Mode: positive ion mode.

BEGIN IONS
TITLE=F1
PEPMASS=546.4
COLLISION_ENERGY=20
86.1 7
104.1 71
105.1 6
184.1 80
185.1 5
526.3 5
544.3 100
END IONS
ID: The ion is C28H53NO7P+. A better scan would help confirm this. Elutes at 375 s.

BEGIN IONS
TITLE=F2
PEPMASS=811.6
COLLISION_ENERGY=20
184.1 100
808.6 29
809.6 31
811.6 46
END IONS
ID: Ion formula probably C46H85NO8P+. The selected precursor is its M+1 isotope peak. Elutes at 413 s.

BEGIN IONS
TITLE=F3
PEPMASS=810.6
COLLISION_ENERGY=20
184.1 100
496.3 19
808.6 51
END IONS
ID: Ion formula probably C46H85NO8P+. A better scan would help confirm this. Elutes at 398 s.

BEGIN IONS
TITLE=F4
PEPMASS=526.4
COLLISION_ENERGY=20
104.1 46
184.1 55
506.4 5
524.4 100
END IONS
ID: Ion formula probably C26H55NO7P+. The selected precursor is its M+2 isotope peak. Elutes at 395 s.

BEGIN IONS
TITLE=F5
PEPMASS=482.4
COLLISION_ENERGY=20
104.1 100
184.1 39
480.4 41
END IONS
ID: Ion formula probably C24H51NO6P+. The selected precursor is its M+2 isotope peak. Elutes at 419 s.

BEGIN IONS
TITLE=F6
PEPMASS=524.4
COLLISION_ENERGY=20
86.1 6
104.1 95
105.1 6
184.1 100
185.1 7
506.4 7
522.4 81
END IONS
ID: Ion formula probably C26H53NO7P+. The selected precursor is its M+2 isotope peak. Elutes at 430 s.

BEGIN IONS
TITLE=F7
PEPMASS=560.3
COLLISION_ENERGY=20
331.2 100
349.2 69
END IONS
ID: Ion formula probably C26H52KNO7P+. This ion alone may not settle the call. Elutes at 383 s.

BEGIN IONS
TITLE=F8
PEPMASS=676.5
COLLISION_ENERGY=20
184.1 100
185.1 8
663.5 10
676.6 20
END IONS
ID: Ion formula probably C37H76N2O6P+. The selected precursor is its M+1 isotope peak. Elutes at 398 s.

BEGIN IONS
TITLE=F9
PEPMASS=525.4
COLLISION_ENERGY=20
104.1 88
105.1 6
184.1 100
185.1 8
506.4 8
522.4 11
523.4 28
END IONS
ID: Ion formula probably C25H54N2O7P+. A better scan would help confirm this. Elutes at 416 s.

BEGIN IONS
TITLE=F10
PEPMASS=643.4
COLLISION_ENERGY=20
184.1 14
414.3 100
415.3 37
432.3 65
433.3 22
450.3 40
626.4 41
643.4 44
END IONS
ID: Ion formula probably C32H55N2O11+. This ion alone may not settle the call. Elutes at 396 s.

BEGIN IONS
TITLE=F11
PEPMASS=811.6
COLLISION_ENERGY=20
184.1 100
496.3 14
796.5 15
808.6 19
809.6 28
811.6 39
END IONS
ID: Ion formula probably C46H85NO8P+. The selected precursor is its M+1 isotope peak. Elutes at 384 s.

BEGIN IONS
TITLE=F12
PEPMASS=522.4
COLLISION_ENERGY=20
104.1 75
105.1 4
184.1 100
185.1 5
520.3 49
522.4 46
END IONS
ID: The ion is C26H53NO7P+. A better scan would help confirm this. Elutes at 377 s.

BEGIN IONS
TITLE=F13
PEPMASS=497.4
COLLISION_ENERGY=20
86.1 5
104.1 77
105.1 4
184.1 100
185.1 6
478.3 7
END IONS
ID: Ion formula probably C24H54N2O6P+. This ion alone may not settle the call. Elutes at 420 s.

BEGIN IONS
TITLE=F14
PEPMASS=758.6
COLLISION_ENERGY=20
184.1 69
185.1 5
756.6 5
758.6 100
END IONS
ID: The ion is C42H81NO8P+. A better scan would help confirm this. Elutes at 393 s.

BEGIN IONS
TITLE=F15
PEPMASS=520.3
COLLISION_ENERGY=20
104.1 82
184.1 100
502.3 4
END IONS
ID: The ion is C26H51NO7P+. A better scan would help confirm this. Elutes at 411 s.

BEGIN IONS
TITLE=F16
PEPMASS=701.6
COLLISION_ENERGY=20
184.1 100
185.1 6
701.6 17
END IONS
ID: The ion is C39H78N2O6P+. A better scan would help confirm this. Elutes at 415 s.

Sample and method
Sample origin: Homo sapiens
MS platform: Bruker Impact II QqTOF
Preparation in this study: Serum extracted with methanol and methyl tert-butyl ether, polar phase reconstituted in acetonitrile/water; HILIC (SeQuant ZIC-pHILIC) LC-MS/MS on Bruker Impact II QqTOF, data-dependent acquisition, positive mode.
Material: serum
Method: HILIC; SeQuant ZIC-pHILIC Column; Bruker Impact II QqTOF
Clinical group: decompensated NAFLD-related cirrhosis
Run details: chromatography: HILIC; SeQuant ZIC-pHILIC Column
Title: Cirrhosis-related metabolomics study
Repository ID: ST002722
